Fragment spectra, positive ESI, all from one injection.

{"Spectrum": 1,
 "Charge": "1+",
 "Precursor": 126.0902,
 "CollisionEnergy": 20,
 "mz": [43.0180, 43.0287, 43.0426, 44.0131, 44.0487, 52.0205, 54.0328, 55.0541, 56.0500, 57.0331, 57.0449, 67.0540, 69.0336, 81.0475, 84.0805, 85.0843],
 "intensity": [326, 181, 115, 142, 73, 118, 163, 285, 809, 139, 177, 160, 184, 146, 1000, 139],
 "ann": ["C2H3O+ (C5H9N lost)", "", "", "CH2NO+ (C6H10 lost)", "C2H6N+ (C5H6O lost)", "", "C3H4N+ (C4H8O lost)", "C4H7+ (C3H5NO lost)", "C3H6N+ (C4H6O lost)", "C3H5O+ (C4H7N lost)", "", "C5H7+ (C2H5NO lost)", "C4H5O+ (C3H7N lost)", "", "C5H10N+ (C2H2O lost)", ""]}
Result: The ion is C7H12NO+. This scan alone may not settle the call. Confidence 0.91. tR 1.7 min.

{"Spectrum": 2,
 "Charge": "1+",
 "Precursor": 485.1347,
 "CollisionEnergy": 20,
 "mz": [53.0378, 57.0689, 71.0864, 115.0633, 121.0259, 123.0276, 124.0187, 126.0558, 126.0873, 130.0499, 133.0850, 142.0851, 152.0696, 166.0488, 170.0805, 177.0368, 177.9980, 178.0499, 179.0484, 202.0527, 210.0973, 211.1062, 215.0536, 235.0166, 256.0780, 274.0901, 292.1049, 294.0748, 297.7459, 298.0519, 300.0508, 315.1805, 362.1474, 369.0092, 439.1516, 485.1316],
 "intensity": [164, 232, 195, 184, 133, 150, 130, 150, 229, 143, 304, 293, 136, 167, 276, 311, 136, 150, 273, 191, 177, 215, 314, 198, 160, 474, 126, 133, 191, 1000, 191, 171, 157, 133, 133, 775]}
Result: Small ions: 170.0805 C8H12NO3+, 130.0499 C5H8NO3+, 53.0378 C4H5+. No formula scored well. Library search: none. tR 1.7 min.

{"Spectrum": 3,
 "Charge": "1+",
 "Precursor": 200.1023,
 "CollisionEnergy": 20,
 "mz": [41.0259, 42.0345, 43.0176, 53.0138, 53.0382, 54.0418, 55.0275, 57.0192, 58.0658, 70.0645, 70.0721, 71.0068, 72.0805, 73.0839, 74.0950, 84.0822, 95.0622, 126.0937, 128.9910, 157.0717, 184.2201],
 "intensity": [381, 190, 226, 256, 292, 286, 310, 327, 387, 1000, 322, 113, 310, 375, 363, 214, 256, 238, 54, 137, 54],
 "ann": ["", "C2H4N+ (C6H10N2O3 lost)", "C2H3O+ (C6H11N3O2 lost)", "C2HN2+ (C6H13NO3 lost)", "C4H5+ (C4H9N3O3 lost)", "", "", "", "C3H8N+ (C5H6N2O3 lost)", "C4H8N+ (C4H6N2O3 lost)", "", "", "C4H10N+ (C4H4N2O3 lost)", "", "", "", "", "", "", "", ""]}
Result: [M+H-H2O]+ of C8H15N3O4; a weak lead is Acetylcitrulline, CC(=O)NC(CCCNC(N)=O)C(=O)O or something close to it. Likely class: Carboxylic acids and derivatives. This scan alone may not settle the call. Confidence 0.57. tR 1.8 min.
Ranked candidates for C8H15N3O4 [M+H-H2O]+: Acetylcitrulline, CC(=O)NC(CCCNC(N)=O)C(=O)O, p=0.36 | something else, p=0.64

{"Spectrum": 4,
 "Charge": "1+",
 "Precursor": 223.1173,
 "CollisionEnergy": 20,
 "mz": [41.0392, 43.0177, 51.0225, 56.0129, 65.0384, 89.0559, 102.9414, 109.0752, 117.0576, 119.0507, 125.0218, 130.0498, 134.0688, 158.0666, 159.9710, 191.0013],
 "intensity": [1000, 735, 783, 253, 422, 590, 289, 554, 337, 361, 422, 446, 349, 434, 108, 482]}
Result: Small ions: 109.0752 C6H9N2+, 56.0129 C2H2NO+, 43.0177 C2H3O+. No formula scored well. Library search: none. tR 1.8 min.

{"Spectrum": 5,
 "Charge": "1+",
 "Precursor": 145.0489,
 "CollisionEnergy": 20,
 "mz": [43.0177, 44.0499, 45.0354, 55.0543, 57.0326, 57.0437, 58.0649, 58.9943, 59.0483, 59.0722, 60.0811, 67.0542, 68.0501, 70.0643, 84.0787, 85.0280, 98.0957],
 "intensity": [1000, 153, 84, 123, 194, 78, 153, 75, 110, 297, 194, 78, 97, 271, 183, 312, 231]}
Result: Neutral losses: C2H4O2 to 85.0280, C3H2O3 to 59.0483. Small ions: 85.0280 C4H5O2+, 67.0542 C5H7+, 55.0543 C4H7+, 43.0177 C2H3O+. No formula scored well. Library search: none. tR 1.8 min.

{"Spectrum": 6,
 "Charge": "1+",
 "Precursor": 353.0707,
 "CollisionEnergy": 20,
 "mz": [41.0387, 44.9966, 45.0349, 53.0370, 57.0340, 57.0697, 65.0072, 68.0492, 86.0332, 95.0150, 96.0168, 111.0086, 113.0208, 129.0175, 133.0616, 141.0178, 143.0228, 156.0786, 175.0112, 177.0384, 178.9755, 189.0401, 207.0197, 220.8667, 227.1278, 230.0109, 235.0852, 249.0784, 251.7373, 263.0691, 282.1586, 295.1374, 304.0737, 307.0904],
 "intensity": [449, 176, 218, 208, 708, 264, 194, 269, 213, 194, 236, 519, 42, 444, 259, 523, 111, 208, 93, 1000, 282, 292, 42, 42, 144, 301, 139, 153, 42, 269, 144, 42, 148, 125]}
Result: Possibly a dimer of the ion at 177.0384. Neutral losses: C6H8O6 to 177.0384. Small ions: 141.0178 C6H5O4+, 68.0492 C4H6N+, 57.0697 C4H9+, 41.0387 C3H5+. No formula scored well. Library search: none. tR 1.8 min.

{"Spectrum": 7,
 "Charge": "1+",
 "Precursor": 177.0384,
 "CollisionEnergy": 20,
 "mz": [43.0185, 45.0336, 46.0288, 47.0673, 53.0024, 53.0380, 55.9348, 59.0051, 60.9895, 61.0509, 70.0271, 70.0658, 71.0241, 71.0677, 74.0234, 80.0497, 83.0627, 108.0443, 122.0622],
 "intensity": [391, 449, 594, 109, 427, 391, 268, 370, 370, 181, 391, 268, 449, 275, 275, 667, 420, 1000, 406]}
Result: Small ions: 108.0443 C6H6NO+, 74.0234 C2H4NO2+, 71.0241 C2H3N2O+, 45.0336 C2H5O+. No formula scored well. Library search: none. tR 1.8 min.

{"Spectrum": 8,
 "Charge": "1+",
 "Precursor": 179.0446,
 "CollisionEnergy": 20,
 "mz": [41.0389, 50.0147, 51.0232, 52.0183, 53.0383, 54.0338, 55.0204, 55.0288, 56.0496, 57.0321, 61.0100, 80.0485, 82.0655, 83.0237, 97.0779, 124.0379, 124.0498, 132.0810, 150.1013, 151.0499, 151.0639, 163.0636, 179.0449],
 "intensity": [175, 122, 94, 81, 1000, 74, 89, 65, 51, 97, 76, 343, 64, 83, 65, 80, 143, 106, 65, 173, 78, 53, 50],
 "ann": ["", "C4H2+•", "C4H3+ (C4H4N2O3 lost)", "C3H2N+ (C5H5NO3 lost)", "C4H5+ (C4H2N2O3 lost)", "C3H4N+ (C5H3NO3 lost)", "", "C2H3N2+ (C6H4O3 lost)", "", "", "", "C5H6N+ (C3HNO3 lost)", "", "C3H3N2O+ (C5H4O2 lost)", "", "C6H6NO2+ (C2HNO lost)", "", "", "", "C7H7N2O2+ (CO lost)", "", "", "C8H7N2O3+ (precursor)"]}
Result: Likely formula C8H6N2O3 ([M+H]+, ion C8H7N2O3+). This scan alone may not settle the call. Confidence 0.72. tR 1.8 min.
Ranked candidates for C8H6N2O3 [M+H]+: 5-(2-furanylmethylidene)imidazolidine-2,4-dione, O=C1NC(=O)C(=Cc2ccco2)N1, p=0.09 | 6-methyl-5H-pyrrolo[3,4-c]pyridine-1,3,4-trione, Cc1cc2c(c(=O)[nH]1)C(=O)NC2=O, p=0.03 | something else, p=0.88

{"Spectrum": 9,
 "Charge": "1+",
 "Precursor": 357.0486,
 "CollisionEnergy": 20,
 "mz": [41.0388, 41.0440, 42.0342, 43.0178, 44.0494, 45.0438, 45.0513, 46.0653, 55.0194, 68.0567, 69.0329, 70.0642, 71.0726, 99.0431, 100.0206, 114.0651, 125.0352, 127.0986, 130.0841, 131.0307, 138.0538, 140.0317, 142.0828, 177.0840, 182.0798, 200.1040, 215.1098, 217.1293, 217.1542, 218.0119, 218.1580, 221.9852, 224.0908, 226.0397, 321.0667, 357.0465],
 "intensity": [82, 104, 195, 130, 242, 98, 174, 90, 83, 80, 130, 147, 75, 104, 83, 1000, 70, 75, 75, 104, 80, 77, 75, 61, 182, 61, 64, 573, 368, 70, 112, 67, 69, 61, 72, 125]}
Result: Small ions: 69.0329 C4H5O+, 46.0653 C2H8N+, 44.0494 C2H6N+, 43.0178 C2H3O+, 42.0342 C2H4N+, 41.0388 C3H5+. No formula scored well. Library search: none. tR 1.9 min.

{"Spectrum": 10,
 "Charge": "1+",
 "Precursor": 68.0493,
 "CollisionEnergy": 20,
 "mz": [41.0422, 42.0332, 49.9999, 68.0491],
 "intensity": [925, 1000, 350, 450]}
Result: Best ion formula, uncertain: C4H6N+. tR 1.9 min.

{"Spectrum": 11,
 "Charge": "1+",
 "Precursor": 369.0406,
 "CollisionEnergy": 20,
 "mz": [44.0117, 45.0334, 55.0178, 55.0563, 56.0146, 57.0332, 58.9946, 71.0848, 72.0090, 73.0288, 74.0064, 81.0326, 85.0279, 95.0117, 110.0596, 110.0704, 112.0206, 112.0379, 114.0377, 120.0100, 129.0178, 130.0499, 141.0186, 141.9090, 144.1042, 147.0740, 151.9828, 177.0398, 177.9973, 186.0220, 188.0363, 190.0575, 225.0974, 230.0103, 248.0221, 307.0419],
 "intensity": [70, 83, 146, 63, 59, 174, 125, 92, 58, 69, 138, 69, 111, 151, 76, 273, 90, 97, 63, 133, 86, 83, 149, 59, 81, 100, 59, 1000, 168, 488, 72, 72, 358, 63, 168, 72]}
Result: Small ions: 130.0499 C5H8NO3+, 129.0178 C5H5O4+, 110.0704 C5H8N3+, 110.0596 C6H8NO+, 85.0279 C4H5O2+, 71.0848 C5H11+, 57.0332 C3H5O+, 55.0178 C3H3O+, 45.0334 C2H5O+. No formula scored well. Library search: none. tR 1.9 min.

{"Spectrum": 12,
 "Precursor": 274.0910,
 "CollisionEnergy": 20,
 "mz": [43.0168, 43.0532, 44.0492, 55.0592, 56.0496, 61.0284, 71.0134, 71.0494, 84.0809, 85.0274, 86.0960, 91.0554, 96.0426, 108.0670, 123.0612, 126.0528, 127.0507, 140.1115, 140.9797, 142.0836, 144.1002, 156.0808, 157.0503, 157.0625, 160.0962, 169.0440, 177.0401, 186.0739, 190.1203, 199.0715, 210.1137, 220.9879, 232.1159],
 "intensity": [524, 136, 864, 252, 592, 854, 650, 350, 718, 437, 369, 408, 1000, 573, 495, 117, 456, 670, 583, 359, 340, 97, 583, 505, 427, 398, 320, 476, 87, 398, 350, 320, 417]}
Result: The ion is C11H16NO7+. Possibly formed in the source. tR 2.0 min.

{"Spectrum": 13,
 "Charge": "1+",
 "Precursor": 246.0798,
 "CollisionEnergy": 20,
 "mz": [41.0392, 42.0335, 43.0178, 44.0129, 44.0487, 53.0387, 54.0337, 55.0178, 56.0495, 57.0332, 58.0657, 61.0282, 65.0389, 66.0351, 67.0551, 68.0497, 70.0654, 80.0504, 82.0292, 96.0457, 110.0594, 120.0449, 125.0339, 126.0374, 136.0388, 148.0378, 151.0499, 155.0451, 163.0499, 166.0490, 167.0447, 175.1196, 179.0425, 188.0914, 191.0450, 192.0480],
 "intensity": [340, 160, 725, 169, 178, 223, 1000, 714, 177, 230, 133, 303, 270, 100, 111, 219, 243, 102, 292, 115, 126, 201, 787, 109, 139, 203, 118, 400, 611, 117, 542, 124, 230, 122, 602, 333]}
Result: Neutral losses: 3 H2O to 192.0480. Small ions: 110.0594 C6H8NO+, 70.0654 C4H8N+, 68.0497 C4H6N+, 65.0389 C5H5+, 61.0282 C2H5O2+, 57.0332 C3H5O+, 56.0495 C3H6N+, 55.0178 C3H3O+, 54.0337 C3H4N+, 53.0387 C4H5+, 44.0487 C2H6N+, 43.0178 C2H3O+, 42.0335 C2H4N+. No formula scored well. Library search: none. tR 2.0 min.

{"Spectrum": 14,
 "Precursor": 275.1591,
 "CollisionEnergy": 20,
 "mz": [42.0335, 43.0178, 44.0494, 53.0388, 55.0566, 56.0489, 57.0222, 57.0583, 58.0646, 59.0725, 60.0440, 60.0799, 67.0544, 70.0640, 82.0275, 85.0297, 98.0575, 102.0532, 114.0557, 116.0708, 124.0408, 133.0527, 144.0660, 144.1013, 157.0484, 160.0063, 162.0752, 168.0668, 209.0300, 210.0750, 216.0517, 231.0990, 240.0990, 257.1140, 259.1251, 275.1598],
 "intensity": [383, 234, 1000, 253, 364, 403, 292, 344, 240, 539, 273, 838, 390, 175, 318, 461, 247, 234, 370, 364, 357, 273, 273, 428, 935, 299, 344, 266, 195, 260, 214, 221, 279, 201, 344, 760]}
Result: Small ions: 144.1013 C7H14NO2+, 67.0544 C5H7+, 60.0440 C2H6NO+, 58.0646 C3H8N+, 56.0489 C3H6N+, 53.0388 C4H5+, 44.0494 C2H6N+, 43.0178 C2H3O+, 42.0335 C2H4N+. No formula scored well. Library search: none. tR 2.0 min.

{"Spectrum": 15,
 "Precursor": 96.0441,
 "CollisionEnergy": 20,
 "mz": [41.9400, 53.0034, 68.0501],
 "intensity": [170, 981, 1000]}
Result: The ion is C5H6NO+. This scan alone may not settle the call. tR 2.0 min.

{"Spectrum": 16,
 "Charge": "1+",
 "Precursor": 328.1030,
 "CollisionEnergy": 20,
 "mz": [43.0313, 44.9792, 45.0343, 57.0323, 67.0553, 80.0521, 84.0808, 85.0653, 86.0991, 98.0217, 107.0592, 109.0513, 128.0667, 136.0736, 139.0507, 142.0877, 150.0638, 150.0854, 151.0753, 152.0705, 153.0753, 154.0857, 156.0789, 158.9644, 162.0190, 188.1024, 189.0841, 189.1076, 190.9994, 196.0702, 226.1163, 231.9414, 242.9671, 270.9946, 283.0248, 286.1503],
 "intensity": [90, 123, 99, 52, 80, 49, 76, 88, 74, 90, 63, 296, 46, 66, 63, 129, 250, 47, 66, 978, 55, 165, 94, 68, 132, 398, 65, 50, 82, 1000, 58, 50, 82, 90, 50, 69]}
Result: Small ions: 154.0857 C8H12NO2+, 152.0705 C8H10NO2+, 151.0753 C9H11O2+, 84.0808 C5H10N+. No formula scored well. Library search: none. tR 2.1 min.

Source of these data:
Sample origin: Homo sapiens
Acquired on: Bruker TIMS tof MS
Sample metadata: extract: FASP residue (concentrate); material: urine; chromatography: Reversed phase; Bruker Intensity Solo 1.8 C18-2 (2.1 × 100 mm 1.8 μm 90 Å)
Project: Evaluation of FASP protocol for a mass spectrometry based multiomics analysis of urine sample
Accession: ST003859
